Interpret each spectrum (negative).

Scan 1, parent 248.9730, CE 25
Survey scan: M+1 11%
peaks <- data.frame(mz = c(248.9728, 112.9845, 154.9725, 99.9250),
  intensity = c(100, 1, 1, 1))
Likely inorganic or metal-containing ion. This scan alone may not settle the call. Confidence 0.78. RT = 1211 s

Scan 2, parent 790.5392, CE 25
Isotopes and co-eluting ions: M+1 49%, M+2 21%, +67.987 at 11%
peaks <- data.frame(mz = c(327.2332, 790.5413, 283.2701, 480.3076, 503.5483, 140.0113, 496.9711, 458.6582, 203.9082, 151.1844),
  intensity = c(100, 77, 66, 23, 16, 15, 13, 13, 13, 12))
Ion C45H77NO8P-, likely [M-H]- of C45H78NO8P; structure open. RT = 1211 s

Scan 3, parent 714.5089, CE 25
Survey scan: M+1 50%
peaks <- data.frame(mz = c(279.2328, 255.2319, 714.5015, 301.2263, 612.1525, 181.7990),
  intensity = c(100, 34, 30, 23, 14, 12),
  annotation = c("C18H31O2-", "C16H31O2-", "precursor", NA, NA, NA))
Likely the lipid PE 34:2 (C39H74NO8P, [M-H]-). Confidence 0.81. RT = 1212 s

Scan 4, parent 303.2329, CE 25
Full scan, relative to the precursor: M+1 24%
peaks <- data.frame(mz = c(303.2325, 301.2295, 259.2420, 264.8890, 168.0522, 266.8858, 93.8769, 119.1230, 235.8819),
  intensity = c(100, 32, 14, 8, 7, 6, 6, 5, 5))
Ion formula probably C20H31O2-. This scan alone may not settle the call. RT = 1212 s

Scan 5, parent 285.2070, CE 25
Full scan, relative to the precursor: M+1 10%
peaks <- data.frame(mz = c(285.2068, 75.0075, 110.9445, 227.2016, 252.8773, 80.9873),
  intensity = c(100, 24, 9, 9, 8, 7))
Ion formula probably C16H29O4-. RT = 1213 s

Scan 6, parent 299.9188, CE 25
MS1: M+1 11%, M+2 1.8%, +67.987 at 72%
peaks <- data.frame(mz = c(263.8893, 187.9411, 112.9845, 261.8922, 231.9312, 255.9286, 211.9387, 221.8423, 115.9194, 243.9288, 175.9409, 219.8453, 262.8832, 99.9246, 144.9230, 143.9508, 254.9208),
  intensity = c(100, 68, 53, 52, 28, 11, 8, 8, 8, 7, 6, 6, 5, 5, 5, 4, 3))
Likely inorganic or metal-containing ion. Confidence 0.80. RT = 1213 s

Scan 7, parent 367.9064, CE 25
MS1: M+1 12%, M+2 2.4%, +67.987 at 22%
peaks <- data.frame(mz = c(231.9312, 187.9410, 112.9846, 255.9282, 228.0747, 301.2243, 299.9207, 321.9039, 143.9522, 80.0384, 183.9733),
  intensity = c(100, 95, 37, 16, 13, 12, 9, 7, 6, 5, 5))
Likely inorganic or metal-containing ion. Confidence 0.80. RT = 1213 s

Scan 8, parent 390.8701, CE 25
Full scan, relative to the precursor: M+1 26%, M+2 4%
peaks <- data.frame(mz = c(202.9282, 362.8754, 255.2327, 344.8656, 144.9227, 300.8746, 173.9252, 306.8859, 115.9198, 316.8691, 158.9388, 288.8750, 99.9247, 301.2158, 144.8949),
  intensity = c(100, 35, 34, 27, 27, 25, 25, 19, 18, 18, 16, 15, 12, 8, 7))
Likely inorganic or metal-containing ion. Confidence 0.80. RT = 1213 s

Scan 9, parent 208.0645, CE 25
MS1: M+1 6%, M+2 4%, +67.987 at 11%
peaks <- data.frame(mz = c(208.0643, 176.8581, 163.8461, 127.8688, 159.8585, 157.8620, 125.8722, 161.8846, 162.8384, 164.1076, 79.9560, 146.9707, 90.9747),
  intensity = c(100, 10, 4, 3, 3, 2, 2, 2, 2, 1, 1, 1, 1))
Likely inorganic or metal-containing ion. Confidence 0.80. RT = 1214 s

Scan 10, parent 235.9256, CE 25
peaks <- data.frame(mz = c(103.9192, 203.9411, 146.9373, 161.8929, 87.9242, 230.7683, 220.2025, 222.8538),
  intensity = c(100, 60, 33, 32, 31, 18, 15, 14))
Likely inorganic or metal-containing ion. Confidence 0.80. The spectrum may be mixed. RT = 1214 s

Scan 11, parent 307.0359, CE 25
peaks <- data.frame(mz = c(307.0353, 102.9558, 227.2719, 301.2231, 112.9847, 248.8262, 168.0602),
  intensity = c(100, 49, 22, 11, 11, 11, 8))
Likely inorganic or metal-containing ion. Confidence 0.80. The spectrum may be mixed. RT = 1214 s

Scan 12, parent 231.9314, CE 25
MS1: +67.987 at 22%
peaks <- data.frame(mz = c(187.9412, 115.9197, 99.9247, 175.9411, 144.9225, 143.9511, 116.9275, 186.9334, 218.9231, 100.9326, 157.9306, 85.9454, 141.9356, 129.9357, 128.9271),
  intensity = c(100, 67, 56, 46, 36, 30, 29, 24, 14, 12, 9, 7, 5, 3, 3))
Likely inorganic or metal-containing ion. Confidence 0.80. RT = 1215 s

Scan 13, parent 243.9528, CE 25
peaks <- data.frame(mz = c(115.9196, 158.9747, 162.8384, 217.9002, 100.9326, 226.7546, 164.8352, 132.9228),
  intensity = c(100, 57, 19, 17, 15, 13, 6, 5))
Likely inorganic or metal-containing ion. Confidence 0.80. RT = 1215 s

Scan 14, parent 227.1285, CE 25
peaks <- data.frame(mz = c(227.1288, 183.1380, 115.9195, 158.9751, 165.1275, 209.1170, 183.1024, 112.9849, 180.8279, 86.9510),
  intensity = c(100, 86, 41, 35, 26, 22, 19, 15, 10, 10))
Tentatively the lipid FA 12:2;O2 (C12H20O4, [M-H]-). The spectrum may be mixed. RT = 1216 s

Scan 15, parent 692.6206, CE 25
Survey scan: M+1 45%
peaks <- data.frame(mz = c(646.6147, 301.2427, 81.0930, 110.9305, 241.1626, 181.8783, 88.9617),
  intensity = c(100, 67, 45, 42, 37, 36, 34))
The ion is C43H82NO5-. RT = 1216 s

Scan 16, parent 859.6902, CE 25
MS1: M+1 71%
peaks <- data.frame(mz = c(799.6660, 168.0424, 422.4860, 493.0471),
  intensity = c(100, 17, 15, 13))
Ion formula probably C48H96N2O8P-. RT = 1216 s

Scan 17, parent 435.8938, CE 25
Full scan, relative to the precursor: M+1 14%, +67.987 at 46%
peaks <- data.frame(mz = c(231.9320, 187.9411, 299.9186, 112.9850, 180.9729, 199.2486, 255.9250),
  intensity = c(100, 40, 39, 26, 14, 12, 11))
Likely inorganic or metal-containing ion. Confidence 0.80. RT = 1217 s

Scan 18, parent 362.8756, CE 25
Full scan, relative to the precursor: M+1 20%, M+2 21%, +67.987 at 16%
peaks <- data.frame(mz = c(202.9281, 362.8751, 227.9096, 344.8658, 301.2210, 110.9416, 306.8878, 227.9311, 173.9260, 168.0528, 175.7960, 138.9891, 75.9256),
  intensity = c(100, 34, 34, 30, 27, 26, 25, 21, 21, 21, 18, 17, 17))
Likely inorganic or metal-containing ion. Confidence 0.65. RT = 1217 s

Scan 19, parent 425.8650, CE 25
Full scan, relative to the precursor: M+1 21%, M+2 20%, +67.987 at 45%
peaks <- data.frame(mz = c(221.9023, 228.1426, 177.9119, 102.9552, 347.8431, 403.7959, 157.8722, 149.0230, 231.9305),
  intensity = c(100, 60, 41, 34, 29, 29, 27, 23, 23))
Likely inorganic or metal-containing ion. Confidence 0.65. RT = 1217 s

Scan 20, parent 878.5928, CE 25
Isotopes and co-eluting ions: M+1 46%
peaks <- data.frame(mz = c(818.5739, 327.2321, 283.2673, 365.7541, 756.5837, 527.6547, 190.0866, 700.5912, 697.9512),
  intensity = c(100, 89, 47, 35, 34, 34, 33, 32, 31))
The ion is C49H85NO10P-. RT = 1218 s

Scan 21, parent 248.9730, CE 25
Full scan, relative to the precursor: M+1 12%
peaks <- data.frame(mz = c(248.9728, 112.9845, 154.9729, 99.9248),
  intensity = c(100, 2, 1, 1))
Likely inorganic or metal-containing ion. This scan alone may not settle the call. Confidence 0.78. RT = 1218 s

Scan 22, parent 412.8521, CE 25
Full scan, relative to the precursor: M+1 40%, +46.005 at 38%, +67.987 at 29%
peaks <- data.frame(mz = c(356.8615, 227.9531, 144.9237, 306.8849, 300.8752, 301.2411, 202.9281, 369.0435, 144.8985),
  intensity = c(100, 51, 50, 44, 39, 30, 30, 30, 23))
Likely inorganic or metal-containing ion. Confidence 0.80. RT = 1219 s

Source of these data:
Organism: Mus musculus
MS platform: Thermo Q Exactive Plus Orbitrap
Sample metadata: genotype: wild type; treatment: 24 h fasting, no NAC; material: liver; method: negative mode, reversed phase C18; chromatography: Reversed phase; ACQUITY UPLC CSH C18 (100 x 2.1mm,1.7um)
Title: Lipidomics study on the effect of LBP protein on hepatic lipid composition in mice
